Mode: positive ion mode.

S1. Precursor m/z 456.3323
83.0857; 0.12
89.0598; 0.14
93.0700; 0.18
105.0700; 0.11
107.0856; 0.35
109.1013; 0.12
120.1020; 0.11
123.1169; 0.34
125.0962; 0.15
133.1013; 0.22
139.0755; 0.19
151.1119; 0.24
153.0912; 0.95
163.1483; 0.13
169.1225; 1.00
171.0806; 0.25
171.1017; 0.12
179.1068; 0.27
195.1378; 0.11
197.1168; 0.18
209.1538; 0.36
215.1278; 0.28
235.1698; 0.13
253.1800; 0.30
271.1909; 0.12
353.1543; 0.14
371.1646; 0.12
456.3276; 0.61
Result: Candidate ion formulas, none certain: C25H46NO6+ (score 0.85, explains 96%). If C25H46NO6+: main product ions: 271.1909 C15H27O4+, 253.1800 C15H25O3+, 235.1698 C15H23O2+, 215.1278 C11H19O4+, 209.1538 C13H21O2+, 197.1168 C11H17O3+, 195.1378 C12H19O2+, 179.1068 C11H15O2+, 171.1017 C9H15O3+, 171.0806 C12H11O+, 169.1225 C10H17O2+, 163.1483 C12H19+, 153.0912 C9H13O2+, 151.1119 C10H15O+, 139.0755 C8H11O2+, 133.1013 C10H13+, 125.0962 C8H13O+, 123.1169 C9H15+, 109.1013 C8H13+, 107.0856 C8H11+, 105.0700 C8H9+, 93.0700 C7H9+, 83.0857 C6H11+. RT = 9.8 min

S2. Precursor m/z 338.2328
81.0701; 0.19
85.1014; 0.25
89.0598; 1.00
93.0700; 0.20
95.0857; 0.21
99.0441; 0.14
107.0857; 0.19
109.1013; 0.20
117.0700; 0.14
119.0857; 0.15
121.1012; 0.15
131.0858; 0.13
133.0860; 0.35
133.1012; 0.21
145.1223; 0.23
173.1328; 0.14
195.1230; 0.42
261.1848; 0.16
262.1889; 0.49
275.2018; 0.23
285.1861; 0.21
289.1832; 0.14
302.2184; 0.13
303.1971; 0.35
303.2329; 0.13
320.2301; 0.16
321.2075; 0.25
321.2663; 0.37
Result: Ion formula probably C19H32NO4+. (p = 0.82). RT = 10.0 min.
Peak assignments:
- 285.1861 C19H25O2+ (2 H2O + NH3 lost)
- 261.1848 C17H25O2+ (C2H7NO2 lost)
- 173.1328 C13H17+
- 145.1223 C8H17O2+
- 133.1012 C10H13+
- 131.0858 C10H11+
- 121.1012 C9H13+
- 119.0857 C9H11+
- 117.0700 C9H9+
- 109.1013 C8H13+
- 107.0857 C8H11+
- 99.0441 C5H7O2+
- 95.0857 C7H11+
- 93.0700 C7H9+
- 85.1014 C6H13+
- 81.0701 C6H9+

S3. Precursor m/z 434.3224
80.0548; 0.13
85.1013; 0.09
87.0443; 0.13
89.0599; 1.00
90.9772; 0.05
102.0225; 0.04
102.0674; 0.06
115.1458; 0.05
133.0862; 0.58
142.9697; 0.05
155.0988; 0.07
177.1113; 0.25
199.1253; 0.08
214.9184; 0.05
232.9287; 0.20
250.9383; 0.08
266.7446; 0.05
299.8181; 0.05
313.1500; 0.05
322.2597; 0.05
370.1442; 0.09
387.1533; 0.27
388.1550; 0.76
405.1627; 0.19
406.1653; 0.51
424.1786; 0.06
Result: By mass alone: 133.0862 C6H13O3+, 89.0599 C4H9O2+, 87.0443 C4H7O2+, 85.1013 C6H13+. Possible markers: 133.0862 (polyethylene glycol unit), 89.0599 (polyethylene glycol unit). RT = 13.2 min

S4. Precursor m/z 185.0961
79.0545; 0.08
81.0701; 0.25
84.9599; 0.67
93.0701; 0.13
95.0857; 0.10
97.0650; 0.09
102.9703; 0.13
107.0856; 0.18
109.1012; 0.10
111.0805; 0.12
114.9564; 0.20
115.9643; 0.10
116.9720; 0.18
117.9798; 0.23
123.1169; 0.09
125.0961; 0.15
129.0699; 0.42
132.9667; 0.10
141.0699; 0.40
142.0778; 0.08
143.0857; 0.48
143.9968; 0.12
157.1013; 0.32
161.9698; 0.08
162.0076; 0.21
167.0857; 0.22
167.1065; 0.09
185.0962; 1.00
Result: Ion formula C13H13O+; adduct and structure open. RT = 8.2 min

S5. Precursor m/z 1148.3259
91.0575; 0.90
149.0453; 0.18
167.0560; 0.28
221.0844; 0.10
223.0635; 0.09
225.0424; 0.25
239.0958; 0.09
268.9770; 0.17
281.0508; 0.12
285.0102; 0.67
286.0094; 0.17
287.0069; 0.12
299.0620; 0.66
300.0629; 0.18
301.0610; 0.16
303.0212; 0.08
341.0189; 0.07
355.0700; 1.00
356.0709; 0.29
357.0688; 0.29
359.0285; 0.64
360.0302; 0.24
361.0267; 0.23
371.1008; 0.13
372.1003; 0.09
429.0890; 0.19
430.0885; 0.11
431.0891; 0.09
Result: By mass alone: 167.0560 C6H7N4O2+. RT = 11.8 min

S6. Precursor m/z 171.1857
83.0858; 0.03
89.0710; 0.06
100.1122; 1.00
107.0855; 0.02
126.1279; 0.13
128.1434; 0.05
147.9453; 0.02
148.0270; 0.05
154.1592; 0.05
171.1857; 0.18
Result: Ion C10H23N2+, likely [M+H]+ of C10H22N2; structure open. (p = 0.85). RT = 13.1 min.
Peak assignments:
- 171.1857 C10H23N2+ (precursor)
- 154.1592 C10H20N+ (NH3 lost)
- 128.1434 C8H18N+ (C2H5N lost)
- 126.1279 C8H16N+ (C2H7N lost)
- 100.1122 C6H14N+ (C4H9N lost)

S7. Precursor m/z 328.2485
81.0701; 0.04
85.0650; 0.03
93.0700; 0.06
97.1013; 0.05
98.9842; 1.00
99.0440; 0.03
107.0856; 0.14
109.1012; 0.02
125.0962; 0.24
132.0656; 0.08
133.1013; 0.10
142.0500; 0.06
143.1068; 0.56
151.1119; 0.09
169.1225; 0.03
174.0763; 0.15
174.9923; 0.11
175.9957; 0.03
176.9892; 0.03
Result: Ion C18H34NO4+, likely [M+NH4]+ of C18H30O4; structure open. Some main peaks are unassigned, so the spectrum may be mixed. RT = 9.5 min

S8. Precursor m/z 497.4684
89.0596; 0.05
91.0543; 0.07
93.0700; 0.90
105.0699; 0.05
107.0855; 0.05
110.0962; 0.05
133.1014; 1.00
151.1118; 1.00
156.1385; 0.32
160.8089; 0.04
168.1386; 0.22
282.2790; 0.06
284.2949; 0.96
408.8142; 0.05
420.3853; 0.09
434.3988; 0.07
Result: Candidate ion formulas, none certain: C30H61N2O3+ (score 0.87, explains 94%). If right, neutral C30H60N2O3, [M+H]+. If C30H61N2O3+: fragments: 434.3988 C28H52NO2+, 420.3853 C27H50NO2+, 284.2949 C18H38NO+, 282.2790 C18H36NO+, 168.1386 C10H18NO+, 156.1385 C9H18NO+, 151.1118 C10H15O+, 133.1014 C10H13+, 110.0962 C7H12N+, 107.0855 C8H11+, 105.0699 C8H9+, 93.0700 C7H9+, 91.0543 C7H7+. RT = 11.9 min

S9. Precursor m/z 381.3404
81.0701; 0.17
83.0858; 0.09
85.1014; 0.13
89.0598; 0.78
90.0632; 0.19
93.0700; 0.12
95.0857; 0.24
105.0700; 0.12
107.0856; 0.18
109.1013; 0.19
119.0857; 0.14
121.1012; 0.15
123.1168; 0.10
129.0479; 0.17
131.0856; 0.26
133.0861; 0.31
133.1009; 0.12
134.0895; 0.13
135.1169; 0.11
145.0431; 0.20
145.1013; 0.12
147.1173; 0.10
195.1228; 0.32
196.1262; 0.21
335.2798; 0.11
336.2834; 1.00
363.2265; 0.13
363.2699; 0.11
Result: Ion formula probably C20H46NO5+. The selected precursor is its M+1 isotope peak. (p = 0.79). RT = 10.5 min

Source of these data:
Source given for the study: environmental samples
MS platform: Q Exactive
Preparation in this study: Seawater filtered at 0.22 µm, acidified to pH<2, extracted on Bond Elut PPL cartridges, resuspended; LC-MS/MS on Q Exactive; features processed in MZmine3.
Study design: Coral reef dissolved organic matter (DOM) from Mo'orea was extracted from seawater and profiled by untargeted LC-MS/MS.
Method: Q Exactive LC-MS/MS, PPL extract
Material: seawater DOM (PPL extract)
Setting: coral reef, Mo'orea
Data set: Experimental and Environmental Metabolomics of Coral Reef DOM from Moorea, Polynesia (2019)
